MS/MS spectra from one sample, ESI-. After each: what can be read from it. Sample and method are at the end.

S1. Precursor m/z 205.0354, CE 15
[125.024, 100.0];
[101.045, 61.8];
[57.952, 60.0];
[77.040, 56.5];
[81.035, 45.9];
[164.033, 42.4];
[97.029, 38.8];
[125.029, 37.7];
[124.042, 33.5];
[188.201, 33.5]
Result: C7H9O7-; most likely C7H10O7 as [M-H]-. No structure assigned. It comes off at 85 s.
Candidates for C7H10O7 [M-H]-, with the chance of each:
  Homocitric acid, O=C(O)CCC(O)(CC(=O)O)C(=O)O 44%
  Homoisocitric acid, O=C(O)CCC(C(=O)O)C(O)C(=O)O 7%
  3-(carboxymethyl)-3-hydroxypentanedioic acid, O=C(O)CC(O)(CC(=O)O)CC(=O)O 5%
  none of these 44%
Peak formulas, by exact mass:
  81.035 = C5H5O-
  97.029 = C5H5O2-
  125.024 = C6H5O3-

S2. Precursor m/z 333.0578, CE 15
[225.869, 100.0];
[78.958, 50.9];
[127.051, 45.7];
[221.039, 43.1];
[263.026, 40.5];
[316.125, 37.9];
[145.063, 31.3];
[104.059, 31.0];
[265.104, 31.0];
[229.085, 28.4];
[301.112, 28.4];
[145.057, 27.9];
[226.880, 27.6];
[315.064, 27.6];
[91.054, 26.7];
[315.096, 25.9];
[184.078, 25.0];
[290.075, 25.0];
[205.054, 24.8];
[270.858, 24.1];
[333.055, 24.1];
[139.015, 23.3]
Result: Ion formula probably C14H14NaO8-. Another ion of the same compound would help confirm this. Some main peaks are unassigned, so the spectrum may be mixed. It comes off at 194 s.

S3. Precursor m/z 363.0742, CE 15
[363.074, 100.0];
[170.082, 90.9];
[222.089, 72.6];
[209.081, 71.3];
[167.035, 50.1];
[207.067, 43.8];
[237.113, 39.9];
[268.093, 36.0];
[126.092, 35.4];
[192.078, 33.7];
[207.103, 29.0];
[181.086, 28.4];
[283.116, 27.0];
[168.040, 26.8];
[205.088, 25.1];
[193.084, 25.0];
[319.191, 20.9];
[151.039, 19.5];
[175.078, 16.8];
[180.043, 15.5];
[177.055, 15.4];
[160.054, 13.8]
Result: Ion formula probably C14H19O9S-. It comes off at 181 s.
Peak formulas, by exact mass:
  151.039 = C8H7O3-
  167.035 = C8H7O4-
  175.078 = C11H11O2-
  177.055 = C10H9O3-
  181.086 = C10H13O3-
  205.088 = C12H13O3-
  207.067 = C11H11O4-
  207.103 = C12H15O3-
  209.081 = C11H13O4-
  237.113 = C13H17O4-
  363.074 = C14H19O9S- (precursor)

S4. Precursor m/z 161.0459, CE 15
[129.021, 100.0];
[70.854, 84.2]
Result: The ion is C6H9O5-. Another ion of the same compound would help confirm this. It comes off at 45 s.

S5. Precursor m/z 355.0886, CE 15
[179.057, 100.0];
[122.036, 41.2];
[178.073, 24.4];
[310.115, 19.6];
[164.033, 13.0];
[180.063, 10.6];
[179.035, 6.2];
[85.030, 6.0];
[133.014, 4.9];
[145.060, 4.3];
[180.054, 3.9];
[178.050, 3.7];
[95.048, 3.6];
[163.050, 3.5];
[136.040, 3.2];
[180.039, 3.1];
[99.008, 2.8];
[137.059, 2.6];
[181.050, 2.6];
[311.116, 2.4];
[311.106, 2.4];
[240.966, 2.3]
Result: Losses from the precursor: C6H8O6 to 179.057. By mass alone: 85.030 C4H5O2-. Formula candidates: C13H15N4O8-, score 0.32. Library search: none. It comes off at 114 s.

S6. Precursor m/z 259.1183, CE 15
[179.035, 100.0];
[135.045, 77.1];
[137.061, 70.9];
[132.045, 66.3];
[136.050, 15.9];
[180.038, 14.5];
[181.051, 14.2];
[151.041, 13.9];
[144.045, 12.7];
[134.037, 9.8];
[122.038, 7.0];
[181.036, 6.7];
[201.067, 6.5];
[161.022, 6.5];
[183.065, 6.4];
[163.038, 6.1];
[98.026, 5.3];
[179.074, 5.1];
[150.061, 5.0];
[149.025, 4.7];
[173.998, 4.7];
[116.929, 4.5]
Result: Formula candidates: C12H19O6-, score 0.82. The first would be C12H20O6 as [M-H]-. Under C12H19O6-: peaks explained: 183.065 C9H11O4-, 181.051 C9H9O4-, 179.035 C9H7O4-, 137.061 C8H9O2-, 135.045 C8H7O2-. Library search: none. The spectrum may be mixed. It comes off at 140 s.

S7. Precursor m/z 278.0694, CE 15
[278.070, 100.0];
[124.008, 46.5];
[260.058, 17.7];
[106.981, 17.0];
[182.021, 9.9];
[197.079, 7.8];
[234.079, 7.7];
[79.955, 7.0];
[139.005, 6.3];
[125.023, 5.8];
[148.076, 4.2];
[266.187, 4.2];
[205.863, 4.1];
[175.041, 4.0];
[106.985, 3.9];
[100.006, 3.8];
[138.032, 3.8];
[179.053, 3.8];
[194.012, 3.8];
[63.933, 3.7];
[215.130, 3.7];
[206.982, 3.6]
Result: Ion formula probably C10H16NO6S-. It comes off at 119 s.
Peak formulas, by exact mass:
  106.981 = C2H3O3S-
  124.008 = C2H6NO3S-
  148.076 = C9H10NO-
  175.041 = C10H7O3-
  194.012 = C5H8NO5S-
  234.079 = C9H16NO4S-
  260.058 = C10H14NO5S-
  278.070 = C10H16NO6S- (precursor)

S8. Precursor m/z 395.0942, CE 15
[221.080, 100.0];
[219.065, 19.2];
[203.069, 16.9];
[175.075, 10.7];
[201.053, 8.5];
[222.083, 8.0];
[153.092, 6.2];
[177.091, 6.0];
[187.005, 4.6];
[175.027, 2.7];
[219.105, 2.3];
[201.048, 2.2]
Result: Ion formula probably C16H20NaO10-. Another ion of the same compound would help confirm this. It comes off at 186 s.
Peak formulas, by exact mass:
  153.092 = C9H13O2-
  201.053 = C10H10NaO3-
  203.069 = C10H12NaO3-
  219.065 = C10H12NaO4-
  221.080 = C10H14NaO4-

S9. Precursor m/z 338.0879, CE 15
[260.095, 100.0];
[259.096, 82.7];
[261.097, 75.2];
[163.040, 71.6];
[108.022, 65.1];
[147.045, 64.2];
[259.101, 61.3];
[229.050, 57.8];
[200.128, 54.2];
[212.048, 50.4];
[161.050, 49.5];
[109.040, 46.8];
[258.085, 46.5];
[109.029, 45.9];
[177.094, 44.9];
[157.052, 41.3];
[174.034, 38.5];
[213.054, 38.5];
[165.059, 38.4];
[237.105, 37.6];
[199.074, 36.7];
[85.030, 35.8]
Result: By mass alone: 85.030 C4H5O2-. Formula: undetermined. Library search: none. It comes off at 149 s.

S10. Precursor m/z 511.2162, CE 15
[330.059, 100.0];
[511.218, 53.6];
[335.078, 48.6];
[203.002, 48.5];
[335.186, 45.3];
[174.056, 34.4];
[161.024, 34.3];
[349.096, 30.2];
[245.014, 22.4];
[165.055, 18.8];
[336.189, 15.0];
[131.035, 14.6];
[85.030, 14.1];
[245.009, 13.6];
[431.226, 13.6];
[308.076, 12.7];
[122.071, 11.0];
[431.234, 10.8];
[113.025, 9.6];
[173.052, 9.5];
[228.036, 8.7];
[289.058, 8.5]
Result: Losses from the precursor: C6H8O6 to 335.186. By mass alone: 113.025 C5H5O3-, 85.030 C4H5O2-. Formula: undetermined. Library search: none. It comes off at 140 s.

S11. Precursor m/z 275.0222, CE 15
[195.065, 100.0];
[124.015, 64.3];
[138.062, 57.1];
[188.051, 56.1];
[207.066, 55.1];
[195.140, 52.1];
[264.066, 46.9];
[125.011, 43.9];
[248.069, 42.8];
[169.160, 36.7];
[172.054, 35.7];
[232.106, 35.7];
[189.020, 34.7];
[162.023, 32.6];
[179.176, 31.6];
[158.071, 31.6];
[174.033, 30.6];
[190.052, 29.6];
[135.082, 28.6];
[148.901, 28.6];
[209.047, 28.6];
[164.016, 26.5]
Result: Losses from the precursor: SO3 to 195.065. Formula: undetermined. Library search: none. It comes off at 209 s.

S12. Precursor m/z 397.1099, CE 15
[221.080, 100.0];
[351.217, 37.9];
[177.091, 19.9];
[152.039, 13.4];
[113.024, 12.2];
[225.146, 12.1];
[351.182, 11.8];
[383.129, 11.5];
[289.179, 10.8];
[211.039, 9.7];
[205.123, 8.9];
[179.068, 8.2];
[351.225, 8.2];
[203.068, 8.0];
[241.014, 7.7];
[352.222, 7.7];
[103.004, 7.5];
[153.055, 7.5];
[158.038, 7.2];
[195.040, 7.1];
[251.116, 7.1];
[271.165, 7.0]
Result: Ion formula probably C16H22NaO10-. Another ion of the same compound would help confirm this. It comes off at 190 s.
Peak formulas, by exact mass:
  103.004 = C3H3O4-
  113.024 = C5H5O3-
  179.068 = C8H12NaO3-
  203.068 = C10H12NaO3-
  205.123 = C13H17O2-
  221.080 = C10H14NaO4-
  251.116 = C10H19O7-

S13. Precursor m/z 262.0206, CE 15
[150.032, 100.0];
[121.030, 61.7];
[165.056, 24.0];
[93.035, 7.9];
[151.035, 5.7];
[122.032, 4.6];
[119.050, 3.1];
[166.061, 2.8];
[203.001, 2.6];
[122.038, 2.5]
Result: Tentatively tyrosine O-sulfate, NC(Cc1ccc(OS(=O)(=O)O)cc1)C(=O)O (C9H11NO6S, [M-H]-). Class: Carboxylic acids and derivatives. The selected precursor is its M+2 isotope peak. It comes off at 78 s.

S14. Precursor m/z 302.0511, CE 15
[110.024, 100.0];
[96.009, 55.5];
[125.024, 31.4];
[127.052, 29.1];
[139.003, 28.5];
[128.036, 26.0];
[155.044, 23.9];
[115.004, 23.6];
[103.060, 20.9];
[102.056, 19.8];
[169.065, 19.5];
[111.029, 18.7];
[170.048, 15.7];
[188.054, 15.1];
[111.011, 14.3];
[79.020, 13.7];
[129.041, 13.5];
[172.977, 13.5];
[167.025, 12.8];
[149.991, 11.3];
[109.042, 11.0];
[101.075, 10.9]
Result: C11H12NO9-; most likely C11H13NO9 as [M-H]-. No structure assigned. Class: Carboxylic acids and derivatives. A better scan would help confirm this. It comes off at 74 s.
Candidates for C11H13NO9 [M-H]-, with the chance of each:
  O=C(O)CCC(C(=O)O)N1C(=O)CC(O)(CC(=O)O)C1=O 11%
  O=C(O)C=C(CC(=O)NC(CCC(=O)O)C(=O)O)C(=O)O (in silico) 10%
  none of these 79%
Peak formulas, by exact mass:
  79.020 = C5H3O-
  96.009 = C4H2NO2-
  102.056 = C4H8NO2-
  110.024 = C5H4NO2-
  115.004 = C4H3O4-
  125.024 = C6H5O3-
  128.036 = C5H6NO3-

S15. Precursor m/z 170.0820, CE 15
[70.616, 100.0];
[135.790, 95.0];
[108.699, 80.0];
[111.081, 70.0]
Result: Ion formula probably C8H12NO3-. A better scan would help confirm this. Some main peaks are unassigned, so the spectrum may be mixed. It comes off at 185 s.

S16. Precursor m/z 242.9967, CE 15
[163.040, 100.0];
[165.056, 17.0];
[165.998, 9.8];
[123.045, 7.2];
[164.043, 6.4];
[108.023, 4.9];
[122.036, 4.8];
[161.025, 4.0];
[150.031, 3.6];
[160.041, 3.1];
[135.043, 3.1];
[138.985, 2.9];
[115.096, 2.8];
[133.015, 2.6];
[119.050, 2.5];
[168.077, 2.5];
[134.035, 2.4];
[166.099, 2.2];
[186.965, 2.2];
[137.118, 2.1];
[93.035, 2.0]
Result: C9H7O6S-; most likely C9H8O6S as [M-H]-. No structure assigned. It comes off at 137 s.
Candidates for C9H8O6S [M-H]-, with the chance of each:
  4-Hydroxycinnamic acid sulfate, O=C(O)C=Cc1ccc(OS(=O)(=O)O)cc1 18%
  none of these 82%
Peak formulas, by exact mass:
  123.045 = C7H7O2-
  161.025 = C9H5O3-
  163.040 = C9H7O3-

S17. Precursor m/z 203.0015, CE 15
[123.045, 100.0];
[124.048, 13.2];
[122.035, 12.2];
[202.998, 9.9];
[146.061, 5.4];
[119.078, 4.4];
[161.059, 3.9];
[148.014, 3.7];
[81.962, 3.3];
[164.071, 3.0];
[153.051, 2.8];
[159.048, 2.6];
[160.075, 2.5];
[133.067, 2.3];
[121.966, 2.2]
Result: Losses from the precursor: SO3 to 123.045. Formula candidates: C7H7O5S-, score 0.17. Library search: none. It comes off at 189 s.

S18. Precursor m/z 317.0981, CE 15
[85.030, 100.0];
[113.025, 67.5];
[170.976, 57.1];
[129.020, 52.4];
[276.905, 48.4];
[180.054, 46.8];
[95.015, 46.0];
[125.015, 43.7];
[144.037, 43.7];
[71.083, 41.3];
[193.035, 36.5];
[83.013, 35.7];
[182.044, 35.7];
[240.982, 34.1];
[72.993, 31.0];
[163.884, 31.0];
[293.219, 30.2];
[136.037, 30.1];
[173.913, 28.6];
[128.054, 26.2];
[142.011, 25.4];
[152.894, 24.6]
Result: By mass alone: 113.025 C5H5O3-, 95.015 C5H3O2-, 85.030 C4H5O2-, 72.993 C2HO3-. Often a marker: 113.025 (hexuronic acid or hexose fragment); isomers are possible. Formula: undetermined. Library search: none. It comes off at 94 s.

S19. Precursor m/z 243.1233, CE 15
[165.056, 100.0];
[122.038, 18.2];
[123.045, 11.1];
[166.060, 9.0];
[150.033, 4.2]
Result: Ion formula probably C12H19O5-. It comes off at 173 s.
Peak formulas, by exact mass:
  123.045 = C7H7O2-
  165.056 = C9H9O3-

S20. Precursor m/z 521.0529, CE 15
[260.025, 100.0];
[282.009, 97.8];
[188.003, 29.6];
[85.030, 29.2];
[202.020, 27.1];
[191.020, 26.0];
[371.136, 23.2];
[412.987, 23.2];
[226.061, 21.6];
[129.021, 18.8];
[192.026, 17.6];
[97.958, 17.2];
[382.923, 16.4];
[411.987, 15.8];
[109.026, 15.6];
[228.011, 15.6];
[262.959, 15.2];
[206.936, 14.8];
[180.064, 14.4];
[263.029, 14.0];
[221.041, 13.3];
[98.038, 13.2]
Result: Ion formula probably C18H21N2O12S2-. Class: Carboxylic acids and derivatives. Another ion of the same compound would help confirm this. It comes off at 79 s.
Peak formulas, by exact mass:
  85.030 = C4H5O2-
  188.003 = C6H6NO4S-
  412.987 = C12H13O12S2-

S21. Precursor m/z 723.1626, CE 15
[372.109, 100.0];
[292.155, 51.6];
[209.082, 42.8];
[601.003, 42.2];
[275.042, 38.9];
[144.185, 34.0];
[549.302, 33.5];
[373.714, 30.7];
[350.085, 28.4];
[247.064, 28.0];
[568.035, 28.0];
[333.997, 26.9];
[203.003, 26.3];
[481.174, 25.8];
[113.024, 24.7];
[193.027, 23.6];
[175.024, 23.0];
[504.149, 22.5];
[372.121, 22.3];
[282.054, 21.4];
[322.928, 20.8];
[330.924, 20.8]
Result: By mass alone: 113.024 C5H5O3-. Often a marker: 113.024 (hexuronic acid or hexose fragment); isomers are possible. Formula: undetermined. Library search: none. It comes off at 169 s.

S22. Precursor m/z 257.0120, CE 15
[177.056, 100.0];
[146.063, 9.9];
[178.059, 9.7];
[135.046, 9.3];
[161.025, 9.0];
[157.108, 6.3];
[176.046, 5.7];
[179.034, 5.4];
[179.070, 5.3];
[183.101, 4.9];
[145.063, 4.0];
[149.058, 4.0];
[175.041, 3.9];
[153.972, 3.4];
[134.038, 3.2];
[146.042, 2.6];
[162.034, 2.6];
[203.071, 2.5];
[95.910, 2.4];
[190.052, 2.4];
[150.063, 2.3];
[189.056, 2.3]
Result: C10H9O6S-; most likely C10H10O6S as [M-H]-. No structure assigned. It comes off at 161 s.
Peak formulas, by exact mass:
  135.046 = C8H7O2-
  161.025 = C9H5O3-
  177.056 = C10H9O3-

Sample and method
Acquired on: Waters SYNAPT G2-S
